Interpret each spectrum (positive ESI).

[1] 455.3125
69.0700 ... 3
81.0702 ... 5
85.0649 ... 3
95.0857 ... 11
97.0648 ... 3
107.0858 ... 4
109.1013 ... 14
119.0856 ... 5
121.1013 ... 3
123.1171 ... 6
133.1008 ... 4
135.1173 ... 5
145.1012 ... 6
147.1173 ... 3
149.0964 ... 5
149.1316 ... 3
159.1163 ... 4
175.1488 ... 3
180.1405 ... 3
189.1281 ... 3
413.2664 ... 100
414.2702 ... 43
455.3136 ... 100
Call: Tentative composition C27H44NaO4+. A better scan would help confirm this. RT 5.5 min.
Peak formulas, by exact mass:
455.3136 C27H44NaO4+ precursor
413.2664 C24H38NaO4+ loss of C3H6
149.0964 C10H13O+
145.1012 C11H13+
135.1173 C10H15+
133.1008 C10H13+
123.1171 C9H15+
119.0856 C9H11+
109.1013 C8H13+
95.0857 C7H11+
81.0702 C6H9+

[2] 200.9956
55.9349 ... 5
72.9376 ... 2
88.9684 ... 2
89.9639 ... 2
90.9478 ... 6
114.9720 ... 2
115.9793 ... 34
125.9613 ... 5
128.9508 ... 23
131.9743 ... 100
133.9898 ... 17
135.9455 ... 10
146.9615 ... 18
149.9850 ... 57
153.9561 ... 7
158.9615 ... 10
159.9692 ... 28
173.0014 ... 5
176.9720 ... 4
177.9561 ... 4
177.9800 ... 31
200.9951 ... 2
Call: Reads as inorganic or metal-containing ion. RT 5.6 min.

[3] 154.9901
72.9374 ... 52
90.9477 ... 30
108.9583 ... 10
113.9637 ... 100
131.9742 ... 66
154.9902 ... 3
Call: Reads as inorganic or metal-containing ion. RT 5.5 min.

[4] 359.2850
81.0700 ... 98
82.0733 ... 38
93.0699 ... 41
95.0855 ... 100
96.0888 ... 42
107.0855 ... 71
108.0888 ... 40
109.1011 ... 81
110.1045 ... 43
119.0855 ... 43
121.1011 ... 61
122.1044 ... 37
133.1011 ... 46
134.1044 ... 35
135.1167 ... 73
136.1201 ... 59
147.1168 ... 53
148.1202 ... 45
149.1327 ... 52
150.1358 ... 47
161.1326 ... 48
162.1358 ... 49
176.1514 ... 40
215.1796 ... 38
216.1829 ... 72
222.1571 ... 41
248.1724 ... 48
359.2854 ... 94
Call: By mass alone: 149.1327 C11H17+, 147.1168 C11H15+, 135.1167 C10H15+, 133.1011 C10H13+, 121.1011 C9H13+, 119.0855 C9H11+, 109.1011 C8H13+, 107.0855 C8H11+, 95.0855 C7H11+, 93.0699 C7H9+, 81.0700 C6H9+. RT 5.7 min.

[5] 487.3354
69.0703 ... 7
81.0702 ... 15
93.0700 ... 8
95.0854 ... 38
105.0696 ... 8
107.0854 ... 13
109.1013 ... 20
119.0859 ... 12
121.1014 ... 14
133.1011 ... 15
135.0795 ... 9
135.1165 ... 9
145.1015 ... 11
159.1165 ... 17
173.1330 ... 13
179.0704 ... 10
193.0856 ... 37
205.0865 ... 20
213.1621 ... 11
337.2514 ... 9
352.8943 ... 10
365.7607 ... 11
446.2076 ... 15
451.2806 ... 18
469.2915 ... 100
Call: By mass alone: 173.1330 C13H17+, 159.1165 C12H15+, 145.1015 C11H13+, 135.1165 C10H15+, 133.1011 C10H13+, 121.1014 C9H13+, 119.0859 C9H11+, 109.1013 C8H13+, 107.0854 C8H11+, 105.0696 C8H9+, 95.0854 C7H11+, 93.0700 C7H9+, 81.0702 C6H9+, 69.0703 C5H9+. RT 5.5 min.

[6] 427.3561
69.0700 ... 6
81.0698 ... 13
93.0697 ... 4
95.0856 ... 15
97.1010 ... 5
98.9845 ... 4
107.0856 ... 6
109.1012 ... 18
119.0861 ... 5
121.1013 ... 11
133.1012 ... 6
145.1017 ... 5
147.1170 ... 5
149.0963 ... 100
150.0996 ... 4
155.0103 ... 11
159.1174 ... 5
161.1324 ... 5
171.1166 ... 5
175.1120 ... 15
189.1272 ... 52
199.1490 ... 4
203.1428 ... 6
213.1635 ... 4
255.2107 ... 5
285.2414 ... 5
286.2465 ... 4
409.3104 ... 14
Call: Ion C29H47O2+, likely [M+H]+ of C29H46O2; structure open. Likely class: Prenol lipids. RT 5.5 min.
Ranked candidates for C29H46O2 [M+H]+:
CC(C)=CCCC(C)=CCCC(C)CCCC1(C)CCc2c(C)c(O)c(C)c(C)c2O1, p=14%
CC(=CCCC1(C)CCc2c(C)cc(C)c(C)c2O1)CCC=C(C)CCCC(C)CO (in silico), p=9%
other, p=77%
Peak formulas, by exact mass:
255.2107 C19H27+ loss of C10H20O2
203.1428 C14H19O+
189.1272 C13H17O+
175.1120 C12H15O+
171.1166 C13H15+
161.1324 C12H17+
159.1174 C12H15+
149.0963 C10H13O+
147.1170 C11H15+
145.1017 C11H13+
133.1012 C10H13+
121.1013 C9H13+
119.0861 C9H11+
109.1012 C8H13+
107.0856 C8H11+
97.1010 C7H13+
95.0856 C7H11+
93.0697 C7H9+
81.0698 C6H9+
69.0700 C5H9+

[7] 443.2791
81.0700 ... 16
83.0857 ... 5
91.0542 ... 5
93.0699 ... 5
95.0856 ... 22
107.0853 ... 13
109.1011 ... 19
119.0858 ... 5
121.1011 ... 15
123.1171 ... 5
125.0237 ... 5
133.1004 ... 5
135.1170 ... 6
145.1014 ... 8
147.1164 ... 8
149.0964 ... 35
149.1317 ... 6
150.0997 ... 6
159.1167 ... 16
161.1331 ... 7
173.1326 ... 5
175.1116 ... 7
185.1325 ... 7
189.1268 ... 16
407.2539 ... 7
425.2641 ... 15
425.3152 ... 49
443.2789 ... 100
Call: Ion formula C27H39O5+; adduct and structure open. RT 5.5 min.
Ranked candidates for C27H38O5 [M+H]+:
CCC(=O)OC1CCC2(C)C(CCC3C2CCC2(C)C(c4ccc(=O)oc4)CCC32O)C1, p=10%
other, p=90%
Peak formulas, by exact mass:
443.2789 C27H39O5+ precursor
189.1268 C13H17O+
185.1325 C14H17+
175.1116 C12H15O+
173.1326 C13H17+
161.1331 C12H17+
159.1167 C12H15+
149.1317 C11H17+
149.0964 C10H13O+
147.1164 C11H15+
145.1014 C11H13+
135.1170 C10H15+
133.1004 C10H13+
125.0237 C6H5O3+
123.1171 C9H15+
121.1011 C9H13+
119.0858 C9H11+
109.1011 C8H13+
107.0853 C8H11+
95.0856 C7H11+
93.0699 C7H9+
91.0542 C7H7+
83.0857 C6H11+
81.0700 C6H9+

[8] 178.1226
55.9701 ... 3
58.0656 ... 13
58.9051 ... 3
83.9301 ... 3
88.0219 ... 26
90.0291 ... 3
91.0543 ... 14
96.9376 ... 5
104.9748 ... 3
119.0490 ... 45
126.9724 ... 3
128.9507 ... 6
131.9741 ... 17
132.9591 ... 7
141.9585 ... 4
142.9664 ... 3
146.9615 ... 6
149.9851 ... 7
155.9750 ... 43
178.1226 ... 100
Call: Ion formula C11H16NO+; adduct and structure open. RT 5.6 min.

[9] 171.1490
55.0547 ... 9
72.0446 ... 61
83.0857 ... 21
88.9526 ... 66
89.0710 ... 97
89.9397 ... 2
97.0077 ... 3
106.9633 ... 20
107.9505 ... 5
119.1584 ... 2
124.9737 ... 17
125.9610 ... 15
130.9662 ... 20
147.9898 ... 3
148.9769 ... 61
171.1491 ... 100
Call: Ion formula C9H19N2O+; adduct and structure open. RT 5.5 min.

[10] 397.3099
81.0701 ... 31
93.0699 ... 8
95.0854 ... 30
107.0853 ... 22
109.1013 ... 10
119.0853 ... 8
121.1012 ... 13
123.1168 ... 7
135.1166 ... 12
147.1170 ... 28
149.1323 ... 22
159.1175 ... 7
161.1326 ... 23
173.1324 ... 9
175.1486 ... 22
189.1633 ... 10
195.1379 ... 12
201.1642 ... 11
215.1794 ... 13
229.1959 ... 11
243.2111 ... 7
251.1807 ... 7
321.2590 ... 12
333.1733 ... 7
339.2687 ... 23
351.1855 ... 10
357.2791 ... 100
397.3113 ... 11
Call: Ion C27H41O2+, likely [M+H-2H2O]+ of C27H44O4; structure open. Likely class: Steroids and steroid derivatives. RT 5.7 min.
Ranked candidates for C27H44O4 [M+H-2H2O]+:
C=CCOC(=O)CCC(C)C1CCC2C3CCC4CC(O)CCC4(C)C3CC(O)C12C, p=23%
C=CCC1C(O)C2C3CCC(C(C)CCC(=O)O)C3(C)CCC2C2(C)CCC(O)CC12, p=5%
Isolithocholic acid, acetate-methyl ester, COC(=O)CCC(C)C1CCC2C3CCC4CC(OC(C)=O)CCC4(C)C3CCC12C, p=4%
CC(=O)OC1CC2CC(C)CCC2(C)C2CCC3(C)C(C(C)CCC(=O)O)CCC3C12, p=4%
other, p=64%
Peak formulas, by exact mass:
397.3113 C27H41O2+ precursor
357.2791 C24H37O2+ loss of C3H4
339.2687 C24H35O+ loss of C3H6O
321.2590 C24H33+ loss of C3H8O2
251.1807 C19H23+ loss of C8H18O2
243.2111 C18H27+ loss of C9H14O2
229.1959 C17H25+ loss of C10H16O2
215.1794 C16H23+ loss of C11H18O2
201.1642 C15H21+ loss of C12H20O2
195.1379 C12H19O2+
189.1633 C14H21+
175.1486 C13H19+
173.1324 C13H17+
161.1326 C12H17+
159.1175 C12H15+
149.1323 C11H17+
147.1170 C11H15+
135.1166 C10H15+
123.1168 C9H15+
121.1012 C9H13+
119.0853 C9H11+
109.1013 C8H13+
107.0853 C8H11+
95.0854 C7H11+
93.0699 C7H9+
81.0701 C6H9+

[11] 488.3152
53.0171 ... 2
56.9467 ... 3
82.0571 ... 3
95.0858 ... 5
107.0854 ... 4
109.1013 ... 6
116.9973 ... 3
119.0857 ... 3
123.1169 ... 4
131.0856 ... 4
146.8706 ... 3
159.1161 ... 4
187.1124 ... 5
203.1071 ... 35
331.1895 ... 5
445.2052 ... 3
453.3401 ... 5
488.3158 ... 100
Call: Tentative composition C32H42NO3+. A better scan would help confirm this. RT 5.6 min.
Peak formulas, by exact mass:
488.3158 C32H42NO3+ precursor
203.1071 C13H15O2+
187.1124 C13H15O+
159.1161 C12H15+
131.0856 C10H11+
123.1169 C9H15+
119.0857 C9H11+
109.1013 C8H13+
107.0854 C8H11+
95.0858 C7H11+

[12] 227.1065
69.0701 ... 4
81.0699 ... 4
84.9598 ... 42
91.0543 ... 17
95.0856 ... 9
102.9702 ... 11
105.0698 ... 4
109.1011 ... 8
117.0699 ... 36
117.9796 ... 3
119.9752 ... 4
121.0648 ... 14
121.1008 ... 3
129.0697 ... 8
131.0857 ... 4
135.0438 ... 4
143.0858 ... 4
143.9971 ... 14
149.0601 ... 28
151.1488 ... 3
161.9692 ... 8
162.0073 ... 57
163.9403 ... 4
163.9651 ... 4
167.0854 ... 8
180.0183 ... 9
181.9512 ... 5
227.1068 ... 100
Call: Ion formula C15H15O2+; adduct and structure open. RT 5.5 min.

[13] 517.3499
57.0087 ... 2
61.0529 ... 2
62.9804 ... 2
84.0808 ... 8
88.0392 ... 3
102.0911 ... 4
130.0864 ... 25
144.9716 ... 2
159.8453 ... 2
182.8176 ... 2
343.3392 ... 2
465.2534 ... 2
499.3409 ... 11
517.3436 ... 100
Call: Losses from the precursor: H2O to 499.3409. By mass alone: 130.0864 C6H12NO2+, 88.0392 C3H6NO2+, 84.0808 C5H10N+. RT 5.6 min.

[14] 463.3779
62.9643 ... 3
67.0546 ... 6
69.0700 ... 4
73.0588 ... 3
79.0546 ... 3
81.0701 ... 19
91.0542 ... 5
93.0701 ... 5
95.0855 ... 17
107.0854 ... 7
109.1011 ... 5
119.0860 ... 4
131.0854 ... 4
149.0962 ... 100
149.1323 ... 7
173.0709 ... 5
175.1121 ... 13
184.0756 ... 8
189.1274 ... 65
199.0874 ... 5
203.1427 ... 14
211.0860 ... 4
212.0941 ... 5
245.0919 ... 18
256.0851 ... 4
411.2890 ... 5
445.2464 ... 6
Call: Ion C29H51O4+, likely [M+H]+ of C29H50O4; structure open. RT 5.5 min.
Peak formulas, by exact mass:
203.1427 C14H19O+
189.1274 C13H17O+
175.1121 C12H15O+
149.1323 C11H17+
149.0962 C10H13O+
109.1011 C8H13+
107.0854 C8H11+
95.0855 C7H11+
93.0701 C7H9+
91.0542 C7H7+
81.0701 C6H9+
67.0546 C5H7+

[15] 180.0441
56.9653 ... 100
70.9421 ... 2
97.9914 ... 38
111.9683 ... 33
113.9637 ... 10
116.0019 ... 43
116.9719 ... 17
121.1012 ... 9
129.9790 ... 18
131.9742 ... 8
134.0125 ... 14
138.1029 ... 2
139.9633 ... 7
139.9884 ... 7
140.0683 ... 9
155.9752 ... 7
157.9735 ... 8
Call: Probably not a sample metabolite as such: calcium adduct ion, CaC6H10N3O+. RT 5.7 min.

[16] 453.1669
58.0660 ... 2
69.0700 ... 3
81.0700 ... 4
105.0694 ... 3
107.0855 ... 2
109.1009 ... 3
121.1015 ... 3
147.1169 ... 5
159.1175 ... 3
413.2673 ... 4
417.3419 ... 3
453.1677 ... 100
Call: Tentative composition C24H30KO6+. A better scan would help confirm this. RT 5.5 min.
Peak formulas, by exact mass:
453.1677 C24H30KO6+ precursor
159.1175 C12H15+
147.1169 C11H15+
121.1015 C9H13+
109.1009 C8H13+
107.0855 C8H11+
105.0694 C8H9+
81.0700 C6H9+
69.0700 C5H9+

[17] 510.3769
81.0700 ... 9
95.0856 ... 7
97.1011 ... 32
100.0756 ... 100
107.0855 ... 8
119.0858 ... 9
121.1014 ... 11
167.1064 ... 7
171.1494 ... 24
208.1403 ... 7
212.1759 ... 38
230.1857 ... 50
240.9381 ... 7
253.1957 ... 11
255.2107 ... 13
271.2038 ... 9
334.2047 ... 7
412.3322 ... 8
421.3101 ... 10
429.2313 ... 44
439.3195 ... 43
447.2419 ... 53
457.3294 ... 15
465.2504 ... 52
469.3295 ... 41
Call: Tentative composition C29H52NO6+. RT 5.5 min.

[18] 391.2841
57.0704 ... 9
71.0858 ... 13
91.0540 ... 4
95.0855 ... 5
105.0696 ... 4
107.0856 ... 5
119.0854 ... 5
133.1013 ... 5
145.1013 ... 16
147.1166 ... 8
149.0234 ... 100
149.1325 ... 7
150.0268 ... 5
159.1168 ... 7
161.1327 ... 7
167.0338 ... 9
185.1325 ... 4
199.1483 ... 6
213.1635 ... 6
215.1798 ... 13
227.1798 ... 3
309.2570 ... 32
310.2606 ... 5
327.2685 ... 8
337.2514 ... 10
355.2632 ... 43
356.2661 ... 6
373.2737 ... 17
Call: Likely 12-Ketolithocholic acid, CC(CCC(=O)O)C1CCC2C3CCC4CC(O)CCC4(C)C3CC(=O)C12C or a close isomer (C24H38O4, [M+H]+). Likely class: Steroids and steroid derivatives. RT 5.5 min.
Ranked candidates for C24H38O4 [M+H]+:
12-Ketolithocholic acid, CC(CCC(=O)O)C1CCC2C3CCC4CC(O)CCC4(C)C3CC(=O)C12C, p=22%
3beta-Hydroxy-11-oxo-5beta-cholan-24-oic Acid, CC(CCC(=O)O)C1CCC2C3CCC4CC(O)CCC4(C)C3C(=O)CC12C, p=12%
3alpha,7beta-Dihydroxy-5beta-chol-22-en-24-oic Acid, CC(C=CC(=O)O)C1CCC2C3C(O)CC4CC(O)CCC4(C)C3CCC12C, p=6%
7beta-Hydroxy-12-oxo-5beta-cholan-24-oic Acid, CC(CCC(=O)O)C1CCC2C3C(O)CC4CCCCC4(C)C3CC(=O)C12C, p=5%
other, p=55%
Peak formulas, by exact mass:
373.2737 C24H37O3+ loss of H2O
355.2632 C24H35O2+ loss of 2 H2O
337.2514 C24H33O+ loss of 3 H2O
327.2685 C23H35O+ loss of CH2O2 + H2O
309.2570 C23H33+ loss of CH6O4
215.1798 C16H23+ loss of C8H16O4
213.1635 C16H21+ loss of C8H18O4
199.1483 C15H19+ loss of C9H20O4
185.1325 C14H17+
167.0338 C8H7O4+
161.1327 C12H17+
159.1168 C12H15+
149.1325 C11H17+
149.0234 C8H5O3+
147.1166 C11H15+
145.1013 C11H13+
133.1013 C10H13+
119.0854 C9H11+
107.0856 C8H11+
105.0696 C8H9+
95.0855 C7H11+
91.0540 C7H7+
71.0858 C5H11+
57.0704 C4H9+

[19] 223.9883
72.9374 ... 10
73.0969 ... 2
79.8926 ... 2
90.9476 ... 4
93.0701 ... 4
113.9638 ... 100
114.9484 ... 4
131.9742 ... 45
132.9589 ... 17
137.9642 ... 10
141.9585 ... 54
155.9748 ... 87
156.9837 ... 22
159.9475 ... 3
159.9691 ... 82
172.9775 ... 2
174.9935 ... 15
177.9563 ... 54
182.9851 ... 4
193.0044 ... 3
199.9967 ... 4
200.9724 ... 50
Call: Reads as inorganic or metal-containing ion. RT 5.5 min.

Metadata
Source: Rattus norvegicus
MS platform: maXis
Study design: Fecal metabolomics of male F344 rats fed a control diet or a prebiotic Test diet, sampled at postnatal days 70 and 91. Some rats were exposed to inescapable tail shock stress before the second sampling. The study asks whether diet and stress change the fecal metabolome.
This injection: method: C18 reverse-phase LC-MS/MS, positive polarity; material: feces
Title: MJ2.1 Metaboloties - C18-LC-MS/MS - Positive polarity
Keywords: MJ2.1 metabolites
